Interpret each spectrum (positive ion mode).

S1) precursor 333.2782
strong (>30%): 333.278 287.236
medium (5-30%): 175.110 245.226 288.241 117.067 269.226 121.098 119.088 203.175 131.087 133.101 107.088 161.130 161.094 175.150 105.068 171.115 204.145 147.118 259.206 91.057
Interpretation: Ion formula probably C22H37O2+. Confidence 0.75. It comes off at 11.2 min.

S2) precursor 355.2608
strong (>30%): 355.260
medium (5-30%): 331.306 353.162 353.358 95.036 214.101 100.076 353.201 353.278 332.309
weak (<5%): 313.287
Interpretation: Ion formula probably C22H36NaO2+. This ion alone may not settle the call. It comes off at 11.3 min.

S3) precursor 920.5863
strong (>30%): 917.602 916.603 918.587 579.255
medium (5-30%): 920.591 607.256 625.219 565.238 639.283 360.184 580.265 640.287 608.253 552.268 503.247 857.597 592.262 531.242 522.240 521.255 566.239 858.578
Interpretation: Ion formula probably C55H78N5O7+. This ion alone may not settle the call. It comes off at 12.8 min.

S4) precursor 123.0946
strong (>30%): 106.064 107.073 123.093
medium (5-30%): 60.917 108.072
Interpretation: Ion C7H11N2+, likely [M+H]+ of C7H10N2; structure open. Confidence 0.87. It comes off at 14.0 min.
Candidates for C7H10N2 [M+H]+, with the chance of each: 2,6-diaminotoluene, Cc1c(N)cccc1N (0.21); 3,4-Diaminotoluene, Cc1ccc(N)c(N)c1 (0.11); 2,4-Diaminotoluene, Cc1ccc(N)cc1N (0.04); 2,5-Diaminotoluene, Cc1cc(N)ccc1N (0.04); 5-methyl-2-methylidene-1H-pyridin-4-amine, C=C1C=C(N)C(C)=CN1 (0.04); something else (0.56)

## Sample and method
Organism: Cyanobacteria
MS platform: maXis
Preparation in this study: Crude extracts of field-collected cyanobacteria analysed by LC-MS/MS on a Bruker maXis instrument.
Method: maXis LC-MS/MS
Material: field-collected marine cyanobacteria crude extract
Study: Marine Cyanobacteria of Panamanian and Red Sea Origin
Keywords: cyanobacteria
Repository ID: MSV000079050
